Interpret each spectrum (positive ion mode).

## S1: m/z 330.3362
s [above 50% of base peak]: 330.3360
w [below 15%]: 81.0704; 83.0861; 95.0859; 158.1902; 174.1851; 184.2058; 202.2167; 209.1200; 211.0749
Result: Ion formula probably C20H44NO2+. RT = 218 s.
Fragment ions: 81.0704 C6H9+; 83.0861 C6H11+; 95.0859 C7H11+; 158.1902 C10H24N+; 174.1851 C10H24NO+; 184.2058 C12H26N+; 202.2167 C12H28NO+; 330.3360 C20H44NO2+ (precursor)

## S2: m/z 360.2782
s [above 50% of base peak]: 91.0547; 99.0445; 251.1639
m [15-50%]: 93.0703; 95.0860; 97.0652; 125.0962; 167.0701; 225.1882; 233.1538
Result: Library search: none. No confident formula. Fragments with one fitting formula: 125.0962 C8H13O+, 99.0445 C5H7O2+, 97.0652 C6H9O+, 95.0860 C7H11+, 93.0703 C7H9+, 91.0547 C7H7+. Commonly read as 91.0547 (benzyl or tropylium), though other structures fit. RT = 233 s

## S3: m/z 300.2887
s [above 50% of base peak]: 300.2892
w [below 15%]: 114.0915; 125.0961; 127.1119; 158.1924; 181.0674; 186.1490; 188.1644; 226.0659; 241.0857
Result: The ion is C18H38NO2+. A better scan would help confirm this. RT = 235 s

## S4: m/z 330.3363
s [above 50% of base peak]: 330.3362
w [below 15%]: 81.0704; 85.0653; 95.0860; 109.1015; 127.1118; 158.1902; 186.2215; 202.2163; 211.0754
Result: Ion formula probably C20H44NO2+. RT = 239 s.
Fragment ions: 81.0704 C6H9+; 85.0653 C5H9O+; 95.0860 C7H11+; 109.1015 C8H13+; 127.1118 C8H15O+; 158.1902 C10H24N+; 186.2215 C12H28N+; 202.2163 C12H28NO+; 330.3362 C20H44NO2+ (precursor)

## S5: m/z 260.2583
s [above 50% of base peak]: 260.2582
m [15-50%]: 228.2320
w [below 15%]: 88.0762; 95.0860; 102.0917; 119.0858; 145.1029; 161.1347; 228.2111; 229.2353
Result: Ion formula probably C15H34NO2+. A better scan would help confirm this. RT = 245 s.
Fragment ions: 88.0762 C4H10NO+; 95.0860 C7H11+; 102.0917 C5H12NO+; 228.2320 C14H30NO+ loss of CH4O; 260.2582 C15H34NO2+ (precursor)
Structure candidates for C15H30O2 [M+NH4]+, most likely first: 0.25 Pentadecanoic acid, CCCCCCCCCCCCCCC(=O)O; 0.14 Methyl tetradecanoate, CCCCCCCCCCCCCC(=O)OC; 0.61 none of these

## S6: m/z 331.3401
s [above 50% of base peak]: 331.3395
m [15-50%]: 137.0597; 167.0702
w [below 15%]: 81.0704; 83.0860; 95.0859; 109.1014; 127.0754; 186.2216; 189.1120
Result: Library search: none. No confident formula. Fragments with one fitting formula: 127.0754 C7H11O2+, 109.1014 C8H13+, 95.0859 C7H11+, 83.0860 C6H11+, 81.0704 C6H9+. RT = 247 s

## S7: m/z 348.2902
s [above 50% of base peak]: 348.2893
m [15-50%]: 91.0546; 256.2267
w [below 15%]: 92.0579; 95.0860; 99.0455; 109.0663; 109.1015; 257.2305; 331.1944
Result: Ion C22H38NO2+, likely [M]+ of C22H38NO2; structure open. A better scan would help confirm this. RT = 249 s.
Fragment ions: 91.0546 C7H7+; 95.0860 C7H11+; 109.1015 C8H13+; 256.2267 C15H30NO2+ loss of C7H8; 348.2893 C22H38NO2+ (precursor)
Structure candidates for C22H38NO2 [M]+, most likely first: 0.11 C[N+](C)(CCCCCCCCCCCCC(=O)O)Cc1ccccc1 (in silico); 0.05 Benzyl-(1-methoxycarbonyl-undecyl)-dimethyl-ammonium, CCCCCCCCCCC(C(=O)OC)[N+](C)(C)Cc1ccccc1; 0.84 none of these

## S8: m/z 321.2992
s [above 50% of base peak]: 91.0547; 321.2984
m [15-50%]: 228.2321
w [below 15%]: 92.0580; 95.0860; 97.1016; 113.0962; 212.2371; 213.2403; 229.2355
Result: Ion formula probably C21H38NO+. What was isolated is the M+1 isotope of that ion. RT = 249 s

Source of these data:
Listed for the study as a whole: Homo sapiens, environmental samples
Acquired on: Orbitrap (Q-Exactive)
Study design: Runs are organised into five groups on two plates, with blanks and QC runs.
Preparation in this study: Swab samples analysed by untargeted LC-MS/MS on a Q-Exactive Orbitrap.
Material: swab
